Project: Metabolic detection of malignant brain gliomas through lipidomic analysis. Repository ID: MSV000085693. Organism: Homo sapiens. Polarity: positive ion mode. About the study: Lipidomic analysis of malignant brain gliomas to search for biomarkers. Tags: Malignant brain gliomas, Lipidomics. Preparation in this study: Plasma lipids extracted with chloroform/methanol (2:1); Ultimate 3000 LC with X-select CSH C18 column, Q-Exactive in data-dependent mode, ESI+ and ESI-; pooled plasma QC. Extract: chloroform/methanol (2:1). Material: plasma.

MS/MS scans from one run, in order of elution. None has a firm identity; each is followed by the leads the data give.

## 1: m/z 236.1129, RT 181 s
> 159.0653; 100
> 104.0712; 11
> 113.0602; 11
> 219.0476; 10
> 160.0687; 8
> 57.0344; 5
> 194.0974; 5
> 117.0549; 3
[M+NH4]+ of C9H14O6; probably triacetin, CC(=O)OCC(COC(C)=O)OC(C)=O or a near isomer.
Chance of each structure for C9H14O6 [M+NH4]+: triacetin, CC(=O)OCC(COC(C)=O)OC(C)=O, p=0.42 | 1,1-diacetyloxypropan-2-yl acetate, CC(=O)OC(C)C(OC(C)=O)OC(C)=O, p=0.04 | not listed, p=0.54
Assigned peaks: 57.0344 C3H5O+ | 113.0602 C6H9O2+ | 159.0653 C7H11O4+ loss of C2H7NO2

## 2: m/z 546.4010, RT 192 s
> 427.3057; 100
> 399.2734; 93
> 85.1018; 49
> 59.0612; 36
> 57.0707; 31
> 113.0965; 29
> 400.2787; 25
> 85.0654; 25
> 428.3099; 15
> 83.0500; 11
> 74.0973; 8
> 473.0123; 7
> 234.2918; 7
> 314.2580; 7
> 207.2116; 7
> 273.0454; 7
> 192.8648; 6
Low-mass fragments fit 113.0965 C7H13O+, 85.1018 C6H13+, 85.0654 C5H9O+, 83.0500 C5H7O+, 74.0973 C4H12N+, 59.0612 C2H7N2+, 57.0707 C4H9+.

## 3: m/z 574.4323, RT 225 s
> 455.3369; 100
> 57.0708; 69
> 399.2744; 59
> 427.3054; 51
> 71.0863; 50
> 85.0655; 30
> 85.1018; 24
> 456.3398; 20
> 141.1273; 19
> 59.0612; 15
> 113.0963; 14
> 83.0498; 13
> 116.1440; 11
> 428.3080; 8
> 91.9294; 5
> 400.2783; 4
Low-mass fragments fit 116.1440 C7H18N+, 85.1018 C6H13+, 85.0655 C5H9O+, 83.0498 C5H7O+, 71.0863 C5H11+, 59.0612 C2H7N2+, 57.0708 C4H9+.

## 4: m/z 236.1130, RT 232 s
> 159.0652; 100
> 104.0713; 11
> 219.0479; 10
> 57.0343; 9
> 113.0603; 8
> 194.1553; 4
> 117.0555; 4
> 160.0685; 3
[M+NH4]+ of C9H14O6; probably triacetin, CC(=O)OCC(COC(C)=O)OC(C)=O or a near isomer.
Chance of each structure for C9H14O6 [M+NH4]+: triacetin, CC(=O)OCC(COC(C)=O)OC(C)=O, p=0.42 | 1,1-diacetyloxypropan-2-yl acetate, CC(=O)OC(C)C(OC(C)=O)OC(C)=O, p=0.04 | not listed, p=0.54
Assigned peaks: 57.0343 C3H5O+ | 113.0603 C6H9O2+ | 159.0652 C7H11O4+ loss of C2H7NO2

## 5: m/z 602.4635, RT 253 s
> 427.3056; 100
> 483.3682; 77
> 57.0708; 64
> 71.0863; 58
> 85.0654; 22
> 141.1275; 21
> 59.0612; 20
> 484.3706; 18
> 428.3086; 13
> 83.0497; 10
Low-mass fragments fit 85.0654 C5H9O+, 83.0497 C5H7O+, 71.0863 C5H11+, 59.0612 C2H7N2+, 57.0708 C4H9+.

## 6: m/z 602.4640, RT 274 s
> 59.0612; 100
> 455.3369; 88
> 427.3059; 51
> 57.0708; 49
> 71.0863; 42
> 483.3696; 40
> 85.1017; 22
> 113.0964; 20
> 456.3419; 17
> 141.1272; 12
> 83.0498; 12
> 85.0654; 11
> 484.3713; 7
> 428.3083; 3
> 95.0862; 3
Ion C33H64NO8+, likely [M+NH4]+ of C33H60O8; structure open.
Chance of each structure for C33H60O8 [M+NH4]+: CCCCCCCCC(=O)OCC(COC(=O)CCCC)(COC(=O)CCCCCC)COC(=O)CCCCCC (in silico), p=0.10 | CCCCCCCCC(=O)OCC(COC(=O)CCCC)(COC(=O)CCCC)COC(=O)CCCCCCCC, p=0.03 | CCCCCCC(=O)OCC(COC(=O)CCCCCC)(COC(=O)CCCCCC)COC(=O)CCCCCC, p=0.03 | not listed, p=0.84
Assigned peaks: 57.0708 C4H9+ | 71.0863 C5H11+ | 83.0498 C5H7O+ | 85.0654 C5H9O+ | 85.1017 C6H13+ | 113.0964 C7H13O+ | 141.1272 C9H17O+ | 427.3059 C24H43O6+ | 455.3369 C26H47O6+ | 483.3696 C28H51O6+

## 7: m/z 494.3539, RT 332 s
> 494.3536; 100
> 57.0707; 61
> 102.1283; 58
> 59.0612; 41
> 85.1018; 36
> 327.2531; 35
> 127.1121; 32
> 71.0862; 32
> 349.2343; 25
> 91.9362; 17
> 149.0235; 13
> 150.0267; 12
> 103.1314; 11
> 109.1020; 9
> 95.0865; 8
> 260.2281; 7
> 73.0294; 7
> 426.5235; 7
Tentative composition C27H50NaO6+.

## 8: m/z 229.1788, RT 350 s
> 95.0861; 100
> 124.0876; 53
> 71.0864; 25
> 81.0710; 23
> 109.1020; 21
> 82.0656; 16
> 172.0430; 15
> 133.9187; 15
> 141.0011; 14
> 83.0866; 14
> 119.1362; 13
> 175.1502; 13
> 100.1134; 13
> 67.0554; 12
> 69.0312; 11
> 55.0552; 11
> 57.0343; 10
Low-mass fragments fit 109.1020 C8H13+, 95.0861 C7H11+, 71.0864 C5H11+, 57.0343 C3H5O+, 55.0552 C4H7+.

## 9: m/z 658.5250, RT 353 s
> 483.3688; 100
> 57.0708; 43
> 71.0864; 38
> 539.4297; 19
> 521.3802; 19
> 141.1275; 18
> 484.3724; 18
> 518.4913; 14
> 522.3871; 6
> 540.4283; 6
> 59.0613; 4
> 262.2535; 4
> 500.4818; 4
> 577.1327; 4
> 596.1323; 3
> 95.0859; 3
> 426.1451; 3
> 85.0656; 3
Ion C37H72NO8+, likely [M+NH4]+ of C37H68O8; structure open.
Chance of each structure for C37H68O8 [M+NH4]+: CCCCC(CC)C(=O)OCC(COC(=O)C(CC)CCCC)(COC(=O)C(CC)CCCC)COC(=O)C(CC)CCCC, p=0.11 | [2,2-bis(heptanoyloxymethyl)-3-nonanoyloxypropyl] nonanoate, CCCCCCCCC(=O)OCC(COC(=O)CCCCCC)(COC(=O)CCCCCC)COC(=O)CCCCCCCC, p=0.10 | CCCCCCCCC(=O)OCC(COC(=O)CCCC)(COC(=O)CCCCCCCC)COC(=O)CCCCCCCC (in silico), p=0.06 | not listed, p=0.73
Assigned peaks: 57.0708 C4H9+ | 71.0864 C5H11+ | 141.1275 C9H17O+ | 262.2535 C18H32N+ | 483.3688 C28H51O6+ | 540.4283 C31H58NO6+

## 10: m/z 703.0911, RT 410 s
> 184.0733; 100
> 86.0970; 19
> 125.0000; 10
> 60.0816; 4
Low-mass fragments fit 86.0970 C5H12N+. Ranked ion formulas (unconfirmed): C21H29N4O19P2+ (100% of fragment height).

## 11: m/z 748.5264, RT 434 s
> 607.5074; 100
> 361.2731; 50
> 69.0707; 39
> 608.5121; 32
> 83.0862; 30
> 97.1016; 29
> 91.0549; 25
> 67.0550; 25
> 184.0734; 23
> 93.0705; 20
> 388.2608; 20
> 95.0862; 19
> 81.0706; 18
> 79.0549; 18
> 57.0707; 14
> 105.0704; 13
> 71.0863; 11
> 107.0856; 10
Ion formula C43H75NO7P+; adduct and structure open. This scan alone may not settle the call.
Assigned peaks: 57.0707 C4H9+ | 67.0550 C5H7+ | 69.0707 C5H9+ | 71.0863 C5H11+ | 79.0549 C6H7+ | 81.0706 C6H9+ | 83.0862 C6H11+ | 91.0549 C7H7+ | 93.0705 C7H9+ | 95.0862 C7H11+ | 97.1016 C7H13+ | 105.0704 C8H9+ | 107.0856 C8H11+ | 184.0734 C5H15NO4P+ | 388.2608 C20H39NO4P+

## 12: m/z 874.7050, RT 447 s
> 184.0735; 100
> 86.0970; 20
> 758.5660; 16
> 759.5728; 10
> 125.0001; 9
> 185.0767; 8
Tentative composition C49H98N2O8P+.

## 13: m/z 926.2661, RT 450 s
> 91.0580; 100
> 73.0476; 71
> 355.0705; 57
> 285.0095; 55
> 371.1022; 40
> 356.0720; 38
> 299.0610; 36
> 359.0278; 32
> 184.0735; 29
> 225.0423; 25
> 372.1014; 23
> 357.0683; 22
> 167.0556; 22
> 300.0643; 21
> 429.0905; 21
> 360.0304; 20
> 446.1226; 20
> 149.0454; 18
Likely siloxane background ion.

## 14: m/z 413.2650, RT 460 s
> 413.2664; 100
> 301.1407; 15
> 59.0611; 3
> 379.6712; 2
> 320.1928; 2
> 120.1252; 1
Ion formula C24H38NaO4+; adduct and structure open. This scan alone may not settle the call.

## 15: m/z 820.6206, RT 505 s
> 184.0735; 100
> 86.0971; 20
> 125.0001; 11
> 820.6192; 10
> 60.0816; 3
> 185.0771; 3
Likely the lipid PC O-40:6 (C48H86NO7P, [M+H]+).
Assigned peaks: 86.0971 C5H12N+ | 125.0001 C2H6O4P+ | 184.0735 C5H15NO4P+ | 820.6192 precursor

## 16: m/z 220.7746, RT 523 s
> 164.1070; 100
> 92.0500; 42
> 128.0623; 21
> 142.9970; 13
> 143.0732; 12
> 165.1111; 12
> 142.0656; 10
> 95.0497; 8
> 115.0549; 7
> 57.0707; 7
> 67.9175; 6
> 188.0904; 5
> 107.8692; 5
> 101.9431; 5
No confident match or formula.

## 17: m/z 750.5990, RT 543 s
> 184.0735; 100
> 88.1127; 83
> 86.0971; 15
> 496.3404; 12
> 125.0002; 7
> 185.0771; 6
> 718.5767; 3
Low-mass fragments fit 88.1127 C5H14N+, 86.0971 C5H12N+.

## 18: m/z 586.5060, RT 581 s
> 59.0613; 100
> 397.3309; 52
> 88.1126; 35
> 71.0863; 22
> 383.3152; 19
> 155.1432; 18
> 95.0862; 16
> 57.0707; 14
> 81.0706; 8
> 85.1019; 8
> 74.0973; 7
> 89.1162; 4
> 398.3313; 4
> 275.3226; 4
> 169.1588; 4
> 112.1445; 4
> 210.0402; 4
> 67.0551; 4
Ion formula C34H68NO6+; adduct and structure open.
Assigned peaks: 57.0707 C4H9+ | 71.0863 C5H11+ | 81.0706 C6H9+ | 85.1019 C6H13+ | 95.0862 C7H11+ | 155.1432 C10H19O+ | 383.3152 C23H43O4+ | 397.3309 C24H45O4+

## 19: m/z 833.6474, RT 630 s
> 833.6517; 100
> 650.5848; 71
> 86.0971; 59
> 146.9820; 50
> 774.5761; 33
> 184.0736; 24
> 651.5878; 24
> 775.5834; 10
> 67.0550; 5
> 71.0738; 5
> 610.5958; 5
Ion formula C47H91N2NaO6P+; adduct and structure open.
Assigned peaks: 67.0550 C5H7+ | 86.0971 C5H12N+ | 146.9820 C2H5NaO4P+ | 610.5958 C42H76NO+ | 833.6517 precursor

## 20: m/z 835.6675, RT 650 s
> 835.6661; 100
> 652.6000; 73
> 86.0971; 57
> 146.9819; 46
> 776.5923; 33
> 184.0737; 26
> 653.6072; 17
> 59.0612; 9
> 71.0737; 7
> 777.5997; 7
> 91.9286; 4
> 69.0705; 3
Likely the lipid SM 42:2;O2 (C47H93N2O6P, [M+Na]+).
Assigned peaks: 59.0612 C2H7N2+ | 86.0971 C5H12N+ | 146.9819 C2H5NaO4P+ | 776.5923 C44H84NNaO6P+ loss of C3H9N | 835.6661 precursor

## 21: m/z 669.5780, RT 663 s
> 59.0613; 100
Tentative composition C39H77N2O6+. This ion alone may not settle the call.
Assigned peaks: 59.0613 C2H7N2+

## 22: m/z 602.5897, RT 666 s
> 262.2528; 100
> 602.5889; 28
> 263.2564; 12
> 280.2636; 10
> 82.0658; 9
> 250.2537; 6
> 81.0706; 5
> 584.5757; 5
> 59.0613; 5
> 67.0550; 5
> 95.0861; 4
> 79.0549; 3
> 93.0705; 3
A weak lead: Cer 40:2;O2, C40H77NO3, [M+H-H2O]+.
Assigned peaks: 67.0550 C5H7+ | 81.0706 C6H9+ | 82.0658 C5H8N+ | 95.0861 C7H11+ | 250.2537 C17H32N+ | 262.2528 C18H32N+ | 280.2636 C18H34NO+ | 602.5889 precursor

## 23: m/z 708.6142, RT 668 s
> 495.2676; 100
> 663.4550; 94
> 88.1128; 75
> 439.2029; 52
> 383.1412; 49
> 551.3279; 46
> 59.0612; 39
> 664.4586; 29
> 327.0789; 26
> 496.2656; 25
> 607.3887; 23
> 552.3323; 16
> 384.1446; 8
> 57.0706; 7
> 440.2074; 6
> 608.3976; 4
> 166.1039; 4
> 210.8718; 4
Tentative composition C43H82NO6+. The call may need more than this one scan. Some main peaks are unassigned, so the spectrum may be mixed.

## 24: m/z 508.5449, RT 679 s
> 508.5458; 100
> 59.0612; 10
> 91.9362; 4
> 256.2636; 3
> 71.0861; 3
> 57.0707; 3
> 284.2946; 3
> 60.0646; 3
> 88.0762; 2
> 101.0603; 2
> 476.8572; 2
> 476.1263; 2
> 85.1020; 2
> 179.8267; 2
Tentative composition C34H70NO+. This scan alone may not settle the call.

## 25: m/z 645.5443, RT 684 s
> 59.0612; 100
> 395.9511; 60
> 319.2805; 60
Ion formula C39H74NaO5+; adduct and structure open. This ion alone may not settle the call.
